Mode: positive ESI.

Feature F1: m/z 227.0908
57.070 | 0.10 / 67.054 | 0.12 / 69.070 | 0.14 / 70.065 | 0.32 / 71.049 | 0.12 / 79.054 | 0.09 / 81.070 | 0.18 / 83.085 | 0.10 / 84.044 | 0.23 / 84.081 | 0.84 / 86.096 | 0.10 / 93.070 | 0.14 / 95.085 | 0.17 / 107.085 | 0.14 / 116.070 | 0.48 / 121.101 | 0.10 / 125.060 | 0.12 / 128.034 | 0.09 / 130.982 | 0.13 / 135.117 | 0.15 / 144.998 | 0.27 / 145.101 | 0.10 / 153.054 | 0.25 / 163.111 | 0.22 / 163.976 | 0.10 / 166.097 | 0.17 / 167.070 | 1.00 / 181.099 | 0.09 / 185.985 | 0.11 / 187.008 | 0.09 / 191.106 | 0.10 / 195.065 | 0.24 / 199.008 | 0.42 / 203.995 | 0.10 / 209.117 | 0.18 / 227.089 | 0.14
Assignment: Mass differences fit CH4O to 195.065, C2H4O2 to 167.070. Fragments with one fitting formula: 166.097 C8H12N3O+, 153.054 C8H9O3+, 125.060 C7H9O2+, 116.070 C5H10NO2+, 107.085 C8H11+, 95.085 C7H11+, 93.070 C7H9+, 84.081 C5H10N+, 84.044 C4H6NO+, 83.085 C6H11+, 81.070 C6H9+, 79.054 C6H7+, 71.049 C4H7O+, 70.065 C4H8N+, 69.070 C5H9+, 67.054 C5H7+, 57.070 C4H9+. Retention 0.4 min.

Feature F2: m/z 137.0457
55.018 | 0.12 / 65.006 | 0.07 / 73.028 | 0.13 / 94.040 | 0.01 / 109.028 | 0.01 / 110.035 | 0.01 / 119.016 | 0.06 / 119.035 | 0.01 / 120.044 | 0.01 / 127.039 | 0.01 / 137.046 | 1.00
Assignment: Likely formula C5H4N4O ([M+H]+, ion C5H5N4O+). Retention 0.4 min.

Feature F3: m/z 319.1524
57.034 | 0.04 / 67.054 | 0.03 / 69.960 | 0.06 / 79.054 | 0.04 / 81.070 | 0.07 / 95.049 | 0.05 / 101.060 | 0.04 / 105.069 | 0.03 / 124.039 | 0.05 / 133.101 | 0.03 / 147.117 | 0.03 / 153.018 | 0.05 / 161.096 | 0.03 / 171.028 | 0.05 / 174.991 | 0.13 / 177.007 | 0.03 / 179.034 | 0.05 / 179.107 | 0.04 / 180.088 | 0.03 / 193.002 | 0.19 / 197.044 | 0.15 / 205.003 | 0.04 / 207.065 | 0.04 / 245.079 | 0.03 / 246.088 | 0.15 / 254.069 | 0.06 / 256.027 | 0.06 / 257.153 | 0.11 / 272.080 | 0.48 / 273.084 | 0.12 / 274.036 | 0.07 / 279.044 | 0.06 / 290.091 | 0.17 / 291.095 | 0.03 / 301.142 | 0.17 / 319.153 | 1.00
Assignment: The ion is C18H23O5+. A better scan would help confirm this. Retention 0.4 min.

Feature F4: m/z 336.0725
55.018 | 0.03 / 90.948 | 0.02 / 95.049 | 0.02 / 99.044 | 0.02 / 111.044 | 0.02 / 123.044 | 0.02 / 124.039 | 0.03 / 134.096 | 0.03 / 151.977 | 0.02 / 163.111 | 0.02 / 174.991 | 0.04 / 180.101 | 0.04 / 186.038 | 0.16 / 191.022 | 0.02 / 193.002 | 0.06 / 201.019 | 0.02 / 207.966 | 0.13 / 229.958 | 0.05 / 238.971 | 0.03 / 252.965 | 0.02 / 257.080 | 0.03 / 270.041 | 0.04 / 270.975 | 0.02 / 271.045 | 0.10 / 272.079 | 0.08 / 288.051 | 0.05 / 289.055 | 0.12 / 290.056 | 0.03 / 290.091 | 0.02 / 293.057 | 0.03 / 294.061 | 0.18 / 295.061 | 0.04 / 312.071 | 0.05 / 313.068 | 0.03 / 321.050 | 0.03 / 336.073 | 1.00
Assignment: The ion is C11H15N5NaO4S+. Another ion of the same compound would help confirm this. Retention 0.4 min.

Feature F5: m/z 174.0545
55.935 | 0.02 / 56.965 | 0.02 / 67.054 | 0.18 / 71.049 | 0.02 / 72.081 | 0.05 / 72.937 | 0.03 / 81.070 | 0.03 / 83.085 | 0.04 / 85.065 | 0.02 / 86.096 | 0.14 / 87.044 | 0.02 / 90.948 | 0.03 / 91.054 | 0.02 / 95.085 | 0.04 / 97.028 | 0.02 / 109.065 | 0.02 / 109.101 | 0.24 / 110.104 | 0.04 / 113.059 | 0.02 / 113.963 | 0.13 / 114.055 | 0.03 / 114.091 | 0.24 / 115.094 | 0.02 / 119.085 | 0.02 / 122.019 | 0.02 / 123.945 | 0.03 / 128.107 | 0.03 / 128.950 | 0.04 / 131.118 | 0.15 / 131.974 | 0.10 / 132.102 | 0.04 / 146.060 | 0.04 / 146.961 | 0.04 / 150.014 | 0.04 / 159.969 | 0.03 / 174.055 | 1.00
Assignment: Ion formula probably C10H8NO2+. A better scan would help confirm this. Retention 0.4 min.

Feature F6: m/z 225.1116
55.054 | 0.20 = C4H7+ / 67.054 | 0.21 = C5H7+ / 69.070 | 0.18 = C5H9+ / 79.054 | 0.24 = C6H7+ / 81.070 | 0.33 = C6H9+ / 83.049 | 0.42 = C5H7O+ / 83.085 | 0.17 = C6H11+ / 93.070 | 0.41 = C7H9+ / 95.085 | 0.40 = C7H11+ / 97.065 | 0.17 = C6H9O+ / 101.060 | 0.25 = C5H9O2+ / 109.101 | 0.20 = C8H13+ / 113.059 | 0.21 = C6H9O2+ / 113.964 | 0.16 / 119.085 | 0.22 = C9H11+ / 121.065 | 0.17 = C8H9O+ / 123.044 | 0.31 = C7H7O2+ / 125.071 | 0.42 / 133.101 | 0.22 = C10H13+ (loss of C2H4O4) / 135.044 | 0.32 = C8H7O2+ (loss of C4H10O2) / 137.095 | 0.17 = C9H13O+ (loss of C3H4O3) / 139.075 | 0.25 = C8H11O2+ (loss of C4H6O2) / 147.117 | 0.19 = C11H15+ (loss of CH2O4) / 150.090 | 0.16 / 161.096 | 0.19 = C11H13O+ (loss of CH2O2 + H2O) / 161.970 | 0.24 / 165.054 | 0.58 = C9H9O3+ (loss of C3H8O) / 165.090 | 0.29 = C10H13O2+ (loss of C2H4O2) / 179.105 | 0.19 / 184.097 | 1.00 / 189.163 | 0.19 / 207.064 | 0.30 / 207.099 | 0.29 / 207.135 | 0.18 / 208.096 | 0.16 / 225.110 | 0.17 = C12H17O4+ precursor
Assignment: Likely formula C12H16O4 ([M+H]+, ion C12H17O4+). Confidence 0.95. Retention 0.4 min.

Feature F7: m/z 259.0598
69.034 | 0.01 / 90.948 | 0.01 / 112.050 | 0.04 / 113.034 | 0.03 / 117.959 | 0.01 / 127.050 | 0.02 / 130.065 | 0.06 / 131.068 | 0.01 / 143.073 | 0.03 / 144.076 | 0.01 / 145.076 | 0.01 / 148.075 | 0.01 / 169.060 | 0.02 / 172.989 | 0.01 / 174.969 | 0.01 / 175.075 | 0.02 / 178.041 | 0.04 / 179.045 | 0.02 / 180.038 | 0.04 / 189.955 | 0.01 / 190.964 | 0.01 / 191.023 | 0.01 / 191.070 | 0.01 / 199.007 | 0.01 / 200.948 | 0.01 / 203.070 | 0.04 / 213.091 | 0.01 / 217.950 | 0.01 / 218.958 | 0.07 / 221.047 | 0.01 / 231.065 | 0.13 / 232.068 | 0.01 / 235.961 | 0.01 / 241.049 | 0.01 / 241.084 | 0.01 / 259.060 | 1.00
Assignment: The ion is C14H11O5+. A better scan would help confirm this. Retention 0.4 min.

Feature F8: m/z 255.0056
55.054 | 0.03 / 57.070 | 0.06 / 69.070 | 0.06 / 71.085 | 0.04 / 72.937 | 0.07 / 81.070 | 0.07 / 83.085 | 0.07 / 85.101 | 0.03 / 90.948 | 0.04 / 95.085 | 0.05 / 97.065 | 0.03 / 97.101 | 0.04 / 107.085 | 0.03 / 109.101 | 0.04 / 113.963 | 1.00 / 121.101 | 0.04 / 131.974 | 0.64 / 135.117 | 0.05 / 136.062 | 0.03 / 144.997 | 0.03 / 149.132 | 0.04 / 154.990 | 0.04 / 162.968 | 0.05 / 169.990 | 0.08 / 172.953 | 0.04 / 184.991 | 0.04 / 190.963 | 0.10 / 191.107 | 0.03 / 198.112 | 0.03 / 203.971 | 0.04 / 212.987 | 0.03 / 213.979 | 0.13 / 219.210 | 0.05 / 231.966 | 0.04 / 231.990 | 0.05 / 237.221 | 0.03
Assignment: Probably not a sample metabolite as such: iron adduct ion, FeC8H11N2O4+. Confidence 0.81. Retention 0.4 min.

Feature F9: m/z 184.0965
67.054 | 0.02 / 70.065 | 0.03 / 79.054 | 0.02 / 81.070 | 0.08 = C6H9+ / 83.049 | 0.03 / 84.055 | 0.04 / 84.959 | 0.05 / 93.070 | 0.04 = C7H9+ (loss of C2H5NO3) / 97.065 | 0.05 = C6H9O+ (loss of C3H5NO2) / 102.091 | 0.03 / 111.044 | 0.02 / 111.080 | 0.03 / 113.964 | 0.04 / 114.965 | 0.02 / 121.065 | 0.04 = C8H9O+ (loss of CH5NO2) / 121.101 | 0.07 / 123.044 | 0.03 / 123.116 | 0.03 / 124.075 | 0.02 / 125.059 | 0.32 = C7H9O2+ (loss of C2H5NO) / 139.075 | 0.42 = C8H11O2+ (loss of CH3NO) / 140.079 | 0.02 / 141.054 | 0.02 / 142.049 | 0.03 / 142.086 | 0.04 = C7H12NO2+ (loss of C2H2O) / 151.072 | 0.90 / 152.077 | 0.10 / 153.088 | 0.06 / 157.086 | 0.05 = C8H13O3+ (loss of HCN) / 161.009 | 0.03 / 165.091 | 0.02 / 166.049 | 0.09 / 166.086 | 0.12 = C9H12NO2+ (loss of H2O) / 167.070 | 0.24 = C9H11O3+ (loss of NH3) / 167.106 | 0.05 / 184.096 | 1.00 = C9H14NO3+ precursor
Assignment: The ion is C9H14NO3+. Confidence 0.91. Retention 0.4 min.

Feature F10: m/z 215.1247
57.070 | 0.04 / 76.076 | 0.11 = C3H10NO+ / 85.065 | 0.03 / 86.096 | 0.03 / 116.107 | 0.21 / 139.072 | 0.83 / 151.072 | 1.00 / 152.077 | 0.03 / 153.088 | 0.06 / 155.070 | 0.02 / 171.098 | 0.03 / 172.096 | 0.29 / 173.100 | 0.07 / 174.991 | 0.02 / 183.098 | 0.20 = C6H11N6O+ (loss of CH4O) / 193.002 | 0.03 / 215.125 | 0.36 = C7H15N6O2+ precursor
Assignment: [M+H]+ of C7H14N6O2; best candidate, uncertain: 2-N,4-N-bis(methoxymethyl)-1,3,5-triazine-2,4,6-triamine, COCNc1nc(N)nc(NCOC)n1. Confidence 0.67. Retention 0.4 min.
Structure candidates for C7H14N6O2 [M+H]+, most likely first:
2-N,4-N-bis(methoxymethyl)-1,3,5-triazine-2,4,6-triamine, COCNc1nc(N)nc(NCOC)n1 0.67
2-N,2-N-bis(methoxymethyl)-1,3,5-triazine-2,4,6-triamine, COCN(COC)c1nc(N)nc(N)n1 0.10
other 0.23

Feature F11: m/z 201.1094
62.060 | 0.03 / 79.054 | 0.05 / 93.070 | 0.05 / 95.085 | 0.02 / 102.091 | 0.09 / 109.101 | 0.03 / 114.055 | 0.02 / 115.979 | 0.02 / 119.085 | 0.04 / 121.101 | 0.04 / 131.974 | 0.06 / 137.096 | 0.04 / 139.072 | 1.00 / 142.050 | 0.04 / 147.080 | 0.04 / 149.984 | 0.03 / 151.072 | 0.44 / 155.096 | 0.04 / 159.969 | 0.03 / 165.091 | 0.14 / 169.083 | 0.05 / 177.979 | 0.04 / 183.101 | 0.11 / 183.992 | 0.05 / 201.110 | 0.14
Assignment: Likely formula C6H12N6O2 ([M+H]+, ion C6H13N6O2+). A better scan would help confirm this. Confidence 0.75. Retention 0.4 min.
Structure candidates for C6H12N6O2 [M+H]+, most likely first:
COCNc1nc(N)nc(NCO)n1 0.17
other 0.83

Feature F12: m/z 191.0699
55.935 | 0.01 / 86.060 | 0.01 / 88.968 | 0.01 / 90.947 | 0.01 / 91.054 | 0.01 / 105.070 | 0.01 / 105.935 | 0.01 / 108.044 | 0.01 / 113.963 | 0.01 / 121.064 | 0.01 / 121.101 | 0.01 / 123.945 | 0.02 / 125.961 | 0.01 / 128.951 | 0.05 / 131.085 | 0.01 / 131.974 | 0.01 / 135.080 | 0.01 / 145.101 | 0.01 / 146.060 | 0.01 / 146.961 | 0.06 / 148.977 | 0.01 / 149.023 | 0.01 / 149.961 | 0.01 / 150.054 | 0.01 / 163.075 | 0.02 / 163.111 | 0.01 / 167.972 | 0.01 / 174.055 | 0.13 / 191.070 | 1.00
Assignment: Ion formula probably C11H11O3+. A better scan would help confirm this. Retention 0.4 min.

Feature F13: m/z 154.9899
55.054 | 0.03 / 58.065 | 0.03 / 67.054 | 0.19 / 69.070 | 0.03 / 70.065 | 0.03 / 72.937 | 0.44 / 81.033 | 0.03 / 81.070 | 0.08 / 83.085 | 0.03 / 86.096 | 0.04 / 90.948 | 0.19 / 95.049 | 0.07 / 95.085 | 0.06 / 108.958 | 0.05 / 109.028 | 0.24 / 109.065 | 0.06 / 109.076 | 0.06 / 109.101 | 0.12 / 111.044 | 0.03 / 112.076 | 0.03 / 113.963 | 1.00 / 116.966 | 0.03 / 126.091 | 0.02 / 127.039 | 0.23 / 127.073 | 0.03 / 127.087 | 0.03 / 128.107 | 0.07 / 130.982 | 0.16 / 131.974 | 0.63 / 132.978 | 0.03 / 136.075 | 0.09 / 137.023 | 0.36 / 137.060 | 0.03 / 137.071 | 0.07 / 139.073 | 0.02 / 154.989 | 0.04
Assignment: Probably not a sample metabolite as such: iron adduct ion, FeC4H7N2O+. Confidence 0.93. Retention 0.4 min.

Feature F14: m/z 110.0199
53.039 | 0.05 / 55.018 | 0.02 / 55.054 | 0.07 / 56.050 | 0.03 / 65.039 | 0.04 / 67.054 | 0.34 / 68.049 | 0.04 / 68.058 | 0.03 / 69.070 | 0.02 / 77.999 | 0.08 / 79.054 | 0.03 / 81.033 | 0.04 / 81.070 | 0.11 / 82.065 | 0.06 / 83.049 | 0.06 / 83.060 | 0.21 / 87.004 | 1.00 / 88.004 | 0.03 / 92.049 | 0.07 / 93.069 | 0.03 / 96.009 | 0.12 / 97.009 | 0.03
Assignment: Not annotated. Retention 0.4 min.

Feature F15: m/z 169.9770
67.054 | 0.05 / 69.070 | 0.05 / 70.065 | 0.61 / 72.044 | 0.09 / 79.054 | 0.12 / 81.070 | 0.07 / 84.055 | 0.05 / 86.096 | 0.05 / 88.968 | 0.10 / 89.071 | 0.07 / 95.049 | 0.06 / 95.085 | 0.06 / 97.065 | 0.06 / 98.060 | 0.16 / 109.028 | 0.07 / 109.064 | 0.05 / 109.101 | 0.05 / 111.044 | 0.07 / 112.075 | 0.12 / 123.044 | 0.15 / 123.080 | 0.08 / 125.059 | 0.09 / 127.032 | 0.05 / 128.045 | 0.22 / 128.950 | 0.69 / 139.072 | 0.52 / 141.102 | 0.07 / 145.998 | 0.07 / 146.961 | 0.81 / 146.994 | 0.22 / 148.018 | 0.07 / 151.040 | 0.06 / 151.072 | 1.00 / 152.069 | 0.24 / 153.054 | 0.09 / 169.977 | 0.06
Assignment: Probably not a sample metabolite as such: iron adduct ion, FeC4H6N2O2+. A better scan would help confirm this. Confidence 0.86. Retention 0.5 min.

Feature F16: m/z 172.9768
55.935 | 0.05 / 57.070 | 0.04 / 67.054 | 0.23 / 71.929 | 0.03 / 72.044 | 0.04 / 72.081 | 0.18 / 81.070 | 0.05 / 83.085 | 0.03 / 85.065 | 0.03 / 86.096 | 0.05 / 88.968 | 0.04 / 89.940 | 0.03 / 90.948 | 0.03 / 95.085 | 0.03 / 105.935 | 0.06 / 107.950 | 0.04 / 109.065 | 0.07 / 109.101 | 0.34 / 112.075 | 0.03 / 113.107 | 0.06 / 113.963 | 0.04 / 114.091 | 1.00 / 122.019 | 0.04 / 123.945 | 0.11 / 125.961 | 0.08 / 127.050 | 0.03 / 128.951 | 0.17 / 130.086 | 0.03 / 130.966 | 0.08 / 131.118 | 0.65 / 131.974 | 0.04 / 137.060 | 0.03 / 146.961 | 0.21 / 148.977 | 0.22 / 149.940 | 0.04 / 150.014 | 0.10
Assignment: Probably not a sample metabolite as such: iron adduct ion, FeC4H7NO3+. A better scan would help confirm this. Confidence 0.92. Retention 0.5 min.

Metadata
Organism: Alternaria
Acquired on: Q Exactive
Study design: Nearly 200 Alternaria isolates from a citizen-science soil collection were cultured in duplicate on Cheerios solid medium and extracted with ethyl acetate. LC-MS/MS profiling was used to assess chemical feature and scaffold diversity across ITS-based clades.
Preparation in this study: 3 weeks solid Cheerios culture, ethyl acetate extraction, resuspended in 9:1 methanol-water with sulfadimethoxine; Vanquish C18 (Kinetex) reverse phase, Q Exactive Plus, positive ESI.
Time: 3 weeks
Material: fungal culture extract
Extract: ethyl acetate
Method: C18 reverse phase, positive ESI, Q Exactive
Title: Chemical and Genetic Fungal Diversity
Repository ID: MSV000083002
